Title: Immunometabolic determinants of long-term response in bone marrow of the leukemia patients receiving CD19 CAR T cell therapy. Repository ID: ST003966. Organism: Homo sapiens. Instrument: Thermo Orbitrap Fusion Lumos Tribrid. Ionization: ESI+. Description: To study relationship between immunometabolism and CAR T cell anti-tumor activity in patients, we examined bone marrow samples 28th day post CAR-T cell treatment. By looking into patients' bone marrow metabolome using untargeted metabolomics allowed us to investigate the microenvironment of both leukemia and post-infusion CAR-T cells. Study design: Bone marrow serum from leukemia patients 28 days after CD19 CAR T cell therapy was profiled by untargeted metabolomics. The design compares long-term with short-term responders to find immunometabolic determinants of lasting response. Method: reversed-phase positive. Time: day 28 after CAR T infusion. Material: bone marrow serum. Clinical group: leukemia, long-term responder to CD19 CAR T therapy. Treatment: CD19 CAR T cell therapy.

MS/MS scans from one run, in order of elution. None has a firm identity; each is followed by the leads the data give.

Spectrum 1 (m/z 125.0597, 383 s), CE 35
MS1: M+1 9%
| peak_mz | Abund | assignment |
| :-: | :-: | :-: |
| 41.0384 | 124 | C3H5+ loss of C4H4O2 |
| 42.0336 | 231 |  |
| 43.0176 | 725 | C2H3O+ loss of C5H6O |
| 60.9574 | 302 |  |
| 72.0088 | 72 |  |
| 79.0540 | 81 | C6H7+ loss of CH2O2 |
| 81.0140 | 260 |  |
| 84.0441 | 87 |  |
| 85.0280 | 310 | C4H5O2+ loss of C3H4 |
| 125.0592 | 1000 | C7H9O2+ (precursor) |
Annotation: Tentatively 2,6-dimethylpyran-4-one, Cc1cc(=O)cc(C)o1 (C7H8O2, [M+H]+).
Possible structures for C7H8O2 [M+H]+ (probability): 2,6-dimethylpyran-4-one, Cc1cc(=O)cc(C)o1: 0.61 | none of these: 0.39

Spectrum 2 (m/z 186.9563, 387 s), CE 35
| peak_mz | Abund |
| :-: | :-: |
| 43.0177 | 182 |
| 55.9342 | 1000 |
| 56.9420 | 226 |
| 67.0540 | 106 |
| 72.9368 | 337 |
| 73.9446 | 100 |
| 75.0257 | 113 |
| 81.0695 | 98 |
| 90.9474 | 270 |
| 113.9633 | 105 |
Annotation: Likely inorganic or metal-containing ion.

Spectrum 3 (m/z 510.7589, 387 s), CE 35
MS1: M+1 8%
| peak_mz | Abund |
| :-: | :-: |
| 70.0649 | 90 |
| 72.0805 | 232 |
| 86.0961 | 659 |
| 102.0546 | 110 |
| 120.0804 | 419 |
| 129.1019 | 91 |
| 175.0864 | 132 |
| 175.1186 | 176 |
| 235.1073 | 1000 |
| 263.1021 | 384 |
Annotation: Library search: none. Formula: undetermined. Low-mass fragments fit 129.1019 C6H13N2O+, 120.0804 C8H10N+, 102.0546 C4H8NO2+, 86.0961 C5H12N+, 72.0805 C4H10N+, 70.0649 C4H8N+.

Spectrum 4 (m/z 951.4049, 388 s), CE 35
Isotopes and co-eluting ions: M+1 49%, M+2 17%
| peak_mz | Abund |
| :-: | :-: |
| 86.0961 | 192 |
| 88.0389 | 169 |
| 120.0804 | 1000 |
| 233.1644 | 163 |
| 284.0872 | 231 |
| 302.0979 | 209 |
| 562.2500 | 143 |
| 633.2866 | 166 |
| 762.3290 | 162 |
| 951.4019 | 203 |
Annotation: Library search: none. Formula: undetermined. Low-mass fragments fit 120.0804 C8H10N+, 88.0389 C3H6NO2+, 86.0961 C5H12N+.

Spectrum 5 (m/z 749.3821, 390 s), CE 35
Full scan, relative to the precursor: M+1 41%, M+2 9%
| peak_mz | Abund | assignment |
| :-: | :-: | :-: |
| 72.0805 | 143 | C4H10N+ |
| 86.0961 | 361 | C5H12N+ |
| 120.0803 | 1000 | C8H10N+ |
| 175.1072 | 189 | C7H15N2O3+ |
| 201.0863 | 186 | C8H13N2O4+ |
| 233.1643 | 685 | C14H21N2O+ |
| 261.1590 | 438 | C15H21N2O2+ |
| 332.1963 | 153 | C18H26N3O3+ |
| 418.1923 | 161 | C16H28N5O8+ |
| 749.3807 | 289 | C34H53N8O11+ (precursor) |
Annotation: Ion C34H53N8O11+, likely [M+H]+ of C34H52N8O11; structure open.
Possible structures for C34H52N8O11 [M+H]+ (probability): CC(C)CC(NC(=O)C(N)Cc1ccccc1)C(=O)NC(C)C(=O)NC(CCC(=O)O)C(=O)NCC(=O)NCC(=O)NCC(=O)NC(C(=O)O)C(C)C (in silico): 0.11 | none of these: 0.89

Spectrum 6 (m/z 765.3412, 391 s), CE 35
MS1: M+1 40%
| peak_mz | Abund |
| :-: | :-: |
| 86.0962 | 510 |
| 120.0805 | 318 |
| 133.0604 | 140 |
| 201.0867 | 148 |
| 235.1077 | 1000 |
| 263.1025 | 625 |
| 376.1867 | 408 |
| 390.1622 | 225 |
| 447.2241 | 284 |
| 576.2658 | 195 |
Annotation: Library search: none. Formula: undetermined. Low-mass fragments fit 120.0805 C8H10N+, 86.0962 C5H12N+.

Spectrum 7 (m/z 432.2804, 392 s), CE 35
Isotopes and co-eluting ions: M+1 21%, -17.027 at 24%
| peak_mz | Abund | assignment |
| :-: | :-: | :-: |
| 87.0438 | 60 | C4H7O2+ |
| 89.0594 | 1000 | C4H9O2+ |
| 131.0697 | 21 |  |
| 133.0855 | 611 | C6H13O3+ |
| 177.1117 | 181 | C8H17O4+ |
| 221.1377 | 29 |  |
| 415.2529 | 83 | C18H39O10+ loss of NH3 |
Annotation: Tentatively Nonaethylene glycol, OCCOCCOCCOCCOCCOCCOCCOCCOCCO (C18H38O10, [M+NH4]+).
Possible structures for C18H38O10 [M+NH4]+ (probability): Nonaethylene glycol, OCCOCCOCCOCCOCCOCCOCCOCCOCCO: 0.50 | none of these: 0.50

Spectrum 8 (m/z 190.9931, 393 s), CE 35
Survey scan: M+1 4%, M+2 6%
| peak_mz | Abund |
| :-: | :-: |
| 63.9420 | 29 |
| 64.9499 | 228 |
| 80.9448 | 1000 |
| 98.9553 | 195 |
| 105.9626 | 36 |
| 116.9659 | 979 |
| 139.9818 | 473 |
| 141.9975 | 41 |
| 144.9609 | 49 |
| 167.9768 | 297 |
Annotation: Likely inorganic or metal-containing ion.

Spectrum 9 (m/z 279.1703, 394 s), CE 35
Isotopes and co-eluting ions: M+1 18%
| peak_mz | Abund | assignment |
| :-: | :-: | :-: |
| 86.0961 | 38 |  |
| 103.0538 | 33 |  |
| 120.0803 | 1000 | C8H10N+ |
Annotation: [M+H]+ of C15H22N2O3; a weak lead is H-Phe-Leu-OH, CC(C)CC(NC(=O)C(N)Cc1ccccc1)C(=O)O or something close to it. Class: Carboxylic acids and derivatives.

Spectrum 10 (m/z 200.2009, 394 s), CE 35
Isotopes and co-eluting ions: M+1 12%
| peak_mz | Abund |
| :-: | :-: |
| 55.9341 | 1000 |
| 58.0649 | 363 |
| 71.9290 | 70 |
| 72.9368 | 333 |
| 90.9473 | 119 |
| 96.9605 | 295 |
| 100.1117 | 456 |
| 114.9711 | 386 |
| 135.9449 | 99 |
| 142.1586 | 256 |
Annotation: Best ion formula, uncertain: C12H26NO+. Some main peaks are unassigned, so the spectrum may be mixed.

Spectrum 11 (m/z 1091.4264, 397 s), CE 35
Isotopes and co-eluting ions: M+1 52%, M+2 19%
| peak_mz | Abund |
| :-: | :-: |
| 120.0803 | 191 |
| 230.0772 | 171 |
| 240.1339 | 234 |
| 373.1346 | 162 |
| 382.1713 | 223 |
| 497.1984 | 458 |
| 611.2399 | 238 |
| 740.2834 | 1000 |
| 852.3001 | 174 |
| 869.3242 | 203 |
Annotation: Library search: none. Formula: undetermined. Low-mass fragments fit 120.0803 C8H10N+.

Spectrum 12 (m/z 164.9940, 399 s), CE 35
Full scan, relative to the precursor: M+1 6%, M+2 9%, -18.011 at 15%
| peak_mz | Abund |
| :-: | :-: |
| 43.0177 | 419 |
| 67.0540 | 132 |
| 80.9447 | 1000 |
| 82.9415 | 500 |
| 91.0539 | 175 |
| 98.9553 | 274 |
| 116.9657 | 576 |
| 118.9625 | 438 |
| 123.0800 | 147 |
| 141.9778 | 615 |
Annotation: Likely inorganic or metal-containing ion.

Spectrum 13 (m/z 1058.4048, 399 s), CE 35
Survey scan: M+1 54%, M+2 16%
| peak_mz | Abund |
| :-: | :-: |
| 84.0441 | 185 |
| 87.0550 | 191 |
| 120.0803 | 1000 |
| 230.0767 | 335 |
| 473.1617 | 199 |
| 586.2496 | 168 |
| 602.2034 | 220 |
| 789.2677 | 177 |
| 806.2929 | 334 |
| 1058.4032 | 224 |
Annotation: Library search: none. Formula: undetermined. Low-mass fragments fit 120.0803 C8H10N+, 87.0550 C3H7N2O+, 84.0441 C4H6NO+.

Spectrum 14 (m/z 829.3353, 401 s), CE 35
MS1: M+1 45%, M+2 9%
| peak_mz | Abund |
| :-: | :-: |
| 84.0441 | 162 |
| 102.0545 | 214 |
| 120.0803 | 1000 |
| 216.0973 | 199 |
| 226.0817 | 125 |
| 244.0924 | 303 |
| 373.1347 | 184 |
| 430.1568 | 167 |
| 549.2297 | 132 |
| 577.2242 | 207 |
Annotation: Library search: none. Formula: undetermined. Low-mass fragments fit 120.0803 C8H10N+, 102.0545 C4H8NO2+, 84.0441 C4H6NO+.

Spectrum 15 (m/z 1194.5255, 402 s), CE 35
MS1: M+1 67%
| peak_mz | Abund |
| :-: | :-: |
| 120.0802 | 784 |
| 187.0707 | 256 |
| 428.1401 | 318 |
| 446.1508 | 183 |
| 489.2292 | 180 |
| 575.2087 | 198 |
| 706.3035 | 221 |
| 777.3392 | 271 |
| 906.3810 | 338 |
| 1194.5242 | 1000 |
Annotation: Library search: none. Formula: undetermined. Low-mass fragments fit 120.0802 C8H10N+.

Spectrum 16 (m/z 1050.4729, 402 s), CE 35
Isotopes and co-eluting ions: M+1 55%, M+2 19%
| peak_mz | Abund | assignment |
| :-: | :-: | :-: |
| 86.0962 | 171 | C5H12N+ |
| 88.0391 | 137 | C3H6NO2+ |
| 120.0806 | 1000 | C8H10N+ |
| 169.0605 | 147 | C7H9N2O3+ |
| 284.0876 | 221 |  |
| 302.0983 | 169 |  |
| 489.2301 | 253 |  |
| 633.2871 | 152 |  |
| 762.3292 | 144 |  |
| 1050.4711 | 303 | C45H68N11O18+ (precursor) |
Annotation: Best ion formula, uncertain: C45H68N11O18+.

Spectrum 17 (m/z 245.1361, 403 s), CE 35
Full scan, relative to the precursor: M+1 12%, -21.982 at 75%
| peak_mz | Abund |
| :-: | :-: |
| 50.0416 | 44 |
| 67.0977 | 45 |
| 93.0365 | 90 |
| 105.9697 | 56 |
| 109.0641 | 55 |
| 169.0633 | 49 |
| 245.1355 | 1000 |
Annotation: Composition C10H22NaO5+; not identified further. This ion alone may not settle the call.

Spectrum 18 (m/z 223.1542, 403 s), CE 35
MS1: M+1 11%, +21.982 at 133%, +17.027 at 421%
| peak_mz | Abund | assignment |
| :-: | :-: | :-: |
| 45.0333 | 96 | C2H5O+ |
| 59.0489 | 1000 | C3H7O+ |
| 73.0281 | 77 | C3H5O2+ |
| 89.0594 | 32 |  |
| 103.0750 | 306 | C5H11O2+ (piece *CCOCCOC) |
Annotation: Likely Tetraglyme, COCCOCCOCCOCCOC (C10H22O5, [M+H]+).
Possible structures for C10H22O5 [M+H]+ (probability): Tetraglyme, COCCOCCOCCOCCOC: 0.77 | none of these: 0.23

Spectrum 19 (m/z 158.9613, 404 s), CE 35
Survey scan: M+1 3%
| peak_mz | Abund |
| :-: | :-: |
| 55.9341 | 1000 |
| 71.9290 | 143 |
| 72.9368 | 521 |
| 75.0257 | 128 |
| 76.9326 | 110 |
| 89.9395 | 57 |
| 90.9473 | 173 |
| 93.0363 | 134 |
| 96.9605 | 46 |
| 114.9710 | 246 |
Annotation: Likely inorganic or metal-containing ion.

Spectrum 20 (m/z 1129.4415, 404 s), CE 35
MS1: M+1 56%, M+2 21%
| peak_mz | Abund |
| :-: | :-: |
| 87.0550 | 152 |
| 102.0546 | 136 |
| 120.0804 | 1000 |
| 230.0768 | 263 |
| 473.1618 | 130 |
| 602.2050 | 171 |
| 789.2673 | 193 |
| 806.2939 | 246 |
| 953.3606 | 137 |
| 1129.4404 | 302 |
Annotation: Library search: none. Formula: undetermined. Low-mass fragments fit 120.0804 C8H10N+, 102.0546 C4H8NO2+, 87.0550 C3H7N2O+.

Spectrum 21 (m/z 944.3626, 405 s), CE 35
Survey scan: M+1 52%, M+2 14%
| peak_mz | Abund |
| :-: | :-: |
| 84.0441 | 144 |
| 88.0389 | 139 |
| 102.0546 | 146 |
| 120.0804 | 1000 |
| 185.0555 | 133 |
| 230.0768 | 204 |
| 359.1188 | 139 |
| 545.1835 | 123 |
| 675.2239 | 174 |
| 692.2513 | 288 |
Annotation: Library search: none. Formula: undetermined. Low-mass fragments fit 120.0804 C8H10N+, 102.0546 C4H8NO2+, 88.0389 C3H6NO2+, 84.0441 C4H6NO+.

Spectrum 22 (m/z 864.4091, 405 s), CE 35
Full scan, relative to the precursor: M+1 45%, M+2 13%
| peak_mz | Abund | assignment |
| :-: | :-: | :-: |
| 86.0962 | 411 | C5H12N+ |
| 120.0805 | 301 | C8H10N+ |
| 175.1075 | 128 | C7H15N2O3+ |
| 235.1075 | 1000 | C12H15N2O3+ |
| 263.1023 | 509 |  |
| 376.1861 | 322 |  |
| 418.1928 | 292 |  |
| 447.2231 | 191 |  |
| 489.2296 | 266 | C19H33N6O9+ |
| 576.2653 | 245 | C27H38N5O9+ |
Annotation: Ion C38H58N9O14+, likely [M+H]+ of C38H57N9O14; structure open.
Possible structures for C38H57N9O14 [M+H]+ (probability): CC(C)CC(NC(=O)C(Cc1ccccc1)NC(=O)C(N)CC(=O)O)C(=O)NC(C)C(=O)NC(CCC(=O)O)C(=O)NCC(=O)NCC(=O)NCC(=O)NC(C(=O)O)C(C)C (in silico): 0.17 | none of these: 0.83

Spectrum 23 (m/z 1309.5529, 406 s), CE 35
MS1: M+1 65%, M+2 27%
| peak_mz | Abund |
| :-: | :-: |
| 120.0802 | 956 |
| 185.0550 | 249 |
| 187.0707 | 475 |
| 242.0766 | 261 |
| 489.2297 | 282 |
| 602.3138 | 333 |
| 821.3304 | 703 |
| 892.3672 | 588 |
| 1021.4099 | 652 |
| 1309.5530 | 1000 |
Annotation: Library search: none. Formula: undetermined. Low-mass fragments fit 120.0802 C8H10N+.

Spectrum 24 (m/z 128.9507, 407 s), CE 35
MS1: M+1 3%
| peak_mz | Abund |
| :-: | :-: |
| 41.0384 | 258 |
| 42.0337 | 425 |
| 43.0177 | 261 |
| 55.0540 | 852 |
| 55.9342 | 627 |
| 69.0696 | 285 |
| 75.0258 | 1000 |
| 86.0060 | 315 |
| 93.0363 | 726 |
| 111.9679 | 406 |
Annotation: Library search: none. Formula: undetermined.

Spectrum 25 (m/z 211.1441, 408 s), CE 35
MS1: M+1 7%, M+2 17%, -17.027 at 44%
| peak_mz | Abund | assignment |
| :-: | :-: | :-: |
| 43.0177 | 199 | C2H3O+ |
| 55.9342 | 164 |  |
| 70.0648 | 1000 | C4H8N+ |
| 86.0961 | 389 | C5H12N+ |
| 95.0488 | 98 | C6H7O+ |
| 96.9607 | 167 |  |
| 98.0597 | 140 | C5H8NO+ |
| 114.9711 | 205 |  |
| 128.9503 | 110 |  |
| 211.1439 | 118 | C11H19N2O2+ (precursor) |
Annotation: [M+H]+ of C11H18N2O2; probably Cyclo(proline-leucine), CC(C)CC1NC(=O)C2CCCN2C1=O or a near isomer.
Possible structures for C11H18N2O2 [M+H]+ (probability): Cyclo(proline-leucine), CC(C)CC1NC(=O)C2CCCN2C1=O: 0.82 | none of these: 0.18

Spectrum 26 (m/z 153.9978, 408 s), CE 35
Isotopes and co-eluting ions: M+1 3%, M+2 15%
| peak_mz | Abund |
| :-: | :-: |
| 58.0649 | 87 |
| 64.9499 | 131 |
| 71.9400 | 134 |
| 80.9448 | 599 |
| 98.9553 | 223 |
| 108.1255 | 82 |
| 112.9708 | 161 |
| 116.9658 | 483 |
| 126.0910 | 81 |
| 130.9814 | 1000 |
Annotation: Likely inorganic or metal-containing ion.

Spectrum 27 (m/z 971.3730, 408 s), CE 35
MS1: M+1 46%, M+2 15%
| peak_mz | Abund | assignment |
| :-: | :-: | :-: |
| 87.0551 | 384 | C3H7N2O+ |
| 120.0806 | 1000 | C8H10N+ |
| 213.0504 | 248 |  |
| 230.0771 | 568 |  |
| 244.0926 | 254 |  |
| 473.1620 | 509 |  |
| 602.2047 | 478 |  |
| 789.2668 | 301 |  |
| 806.2933 | 336 |  |
| 971.3713 | 280 | C42H55N10O17+ (precursor) |
Annotation: [M+H]+ of C42H54N10O17; a weak lead is NC(=O)CC(N)C(=O)NC(CC(=O)O)C(=O)NC(CC(N)=O)C(=O)NC(CCC(=O)O)C(=O)NC(CCC(=O)O)C(=O)NCC(=O)NC(Cc1ccccc1)C(=O)NC(Cc1ccccc1)C(=O)O or something close to it.
Possible structures for C42H54N10O17 [M+H]+ (probability): NC(=O)CC(N)C(=O)NC(CC(=O)O)C(=O)NC(CC(N)=O)C(=O)NC(CCC(=O)O)C(=O)NC(CCC(=O)O)C(=O)NCC(=O)NC(Cc1ccccc1)C(=O)NC(Cc1ccccc1)C(=O)O: 0.63 | none of these: 0.37

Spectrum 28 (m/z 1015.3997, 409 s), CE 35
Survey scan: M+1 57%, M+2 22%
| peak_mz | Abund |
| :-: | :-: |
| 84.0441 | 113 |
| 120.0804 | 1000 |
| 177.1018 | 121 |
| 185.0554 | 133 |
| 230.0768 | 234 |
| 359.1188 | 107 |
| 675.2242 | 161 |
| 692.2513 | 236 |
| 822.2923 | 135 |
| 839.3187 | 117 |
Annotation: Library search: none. Formula: undetermined. Low-mass fragments fit 120.0804 C8H10N+, 84.0441 C4H6NO+.

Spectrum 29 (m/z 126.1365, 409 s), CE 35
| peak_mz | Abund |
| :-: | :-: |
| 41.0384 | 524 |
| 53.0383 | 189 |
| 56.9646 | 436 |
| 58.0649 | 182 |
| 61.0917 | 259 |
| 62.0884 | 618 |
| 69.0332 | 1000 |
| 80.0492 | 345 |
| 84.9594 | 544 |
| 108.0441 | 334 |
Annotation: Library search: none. Formula: undetermined. The spectrum may be mixed.

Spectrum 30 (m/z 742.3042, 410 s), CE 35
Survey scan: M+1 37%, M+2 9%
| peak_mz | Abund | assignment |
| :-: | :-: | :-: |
| 84.0443 | 180 | C4H6NO+ |
| 87.0552 | 172 | C3H7N2O+ |
| 102.0549 | 324 | C4H8NO2+ |
| 120.0807 | 1000 | C8H10N+ |
| 216.0977 | 244 |  |
| 226.0823 | 168 |  |
| 244.0927 | 470 |  |
| 373.1348 | 311 | C14H21N4O8+ |
| 430.1566 | 223 |  |
| 577.2241 | 187 | C25H33N6O10+ |
Annotation: [M+H]+ of C34H43N7O12; probably NC(=O)CC(N)C(=O)NC(CCC(=O)O)C(=O)NC(CCC(=O)O)C(=O)NCC(=O)NC(Cc1ccccc1)C(=O)NC(Cc1ccccc1)C(=O)O or a near isomer.
Possible structures for C34H43N7O12 [M+H]+ (probability): NC(=O)CC(N)C(=O)NC(CCC(=O)O)C(=O)NC(CCC(=O)O)C(=O)NCC(=O)NC(Cc1ccccc1)C(=O)NC(Cc1ccccc1)C(=O)O: 0.74 | none of these: 0.26

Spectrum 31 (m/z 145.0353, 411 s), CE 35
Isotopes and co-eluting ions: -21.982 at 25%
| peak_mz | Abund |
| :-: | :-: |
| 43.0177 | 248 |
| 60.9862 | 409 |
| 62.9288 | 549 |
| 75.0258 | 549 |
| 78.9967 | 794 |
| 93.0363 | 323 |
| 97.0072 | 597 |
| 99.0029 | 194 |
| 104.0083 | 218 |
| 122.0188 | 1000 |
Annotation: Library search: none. Formula: undetermined. Low-mass fragments fit 43.0177 C2H3O+.

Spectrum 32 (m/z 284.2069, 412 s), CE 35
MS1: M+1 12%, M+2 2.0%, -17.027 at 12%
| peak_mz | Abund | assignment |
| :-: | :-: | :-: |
| 59.0489 | 1000 | C3H7O+ |
| 85.0281 | 24 |  |
| 89.0593 | 43 | C4H9O2+ (piece *COCCOC) |
| 103.0749 | 741 | C5H11O2+ (piece *CCOCCOC) |
| 133.0853 | 27 |  |
| 147.1011 | 116 | C7H15O3+ (piece *CCOCCOCCOC) |
Annotation: Likely 2,5,8,11,14,17-Hexaoxaoctadecane, COCCOCCOCCOCCOCCOC (C12H26O6, [M+NH4]+).
Possible structures for C12H26O6 [M+NH4]+ (probability): 2,5,8,11,14,17-Hexaoxaoctadecane, COCCOCCOCCOCCOCCOC: 0.72 | none of these: 0.28

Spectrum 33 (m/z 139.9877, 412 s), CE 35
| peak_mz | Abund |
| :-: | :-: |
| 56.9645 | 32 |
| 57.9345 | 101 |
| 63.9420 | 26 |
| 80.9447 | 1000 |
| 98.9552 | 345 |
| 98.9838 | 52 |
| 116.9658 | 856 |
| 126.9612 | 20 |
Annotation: Likely inorganic or metal-containing ion. The spectrum may be mixed.

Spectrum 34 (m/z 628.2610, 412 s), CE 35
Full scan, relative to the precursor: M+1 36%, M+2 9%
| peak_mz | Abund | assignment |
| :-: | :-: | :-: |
| 84.0441 | 125 | C4H6NO+ |
| 102.0546 | 65 | C4H8NO2+ |
| 120.0804 | 1000 | C8H10N+ |
| 166.0858 | 118 | C9H12NO2+ |
| 177.1019 | 249 | C10H13N2O+ |
| 195.0760 | 58 | C9H11N2O3+ |
| 231.0970 | 97 | C9H15N2O5+ |
| 241.0815 | 207 | C10H13N2O5+ |
| 298.1027 | 65 | C12H16N3O6+ |
| 417.1759 | 98 | C20H25N4O6+ |
Annotation: [M+H]+ of C30H37N5O10; probably NC(CCC(=O)O)C(=O)NC(CCC(=O)O)C(=O)NCC(=O)NC(Cc1ccccc1)C(=O)NC(Cc1ccccc1)C(=O)O or a near isomer. Class: Polypeptides.
Possible structures for C30H37N5O10 [M+H]+ (probability): NC(CCC(=O)O)C(=O)NC(CCC(=O)O)C(=O)NCC(=O)NC(Cc1ccccc1)C(=O)NC(Cc1ccccc1)C(=O)O: 0.72 | none of these: 0.28
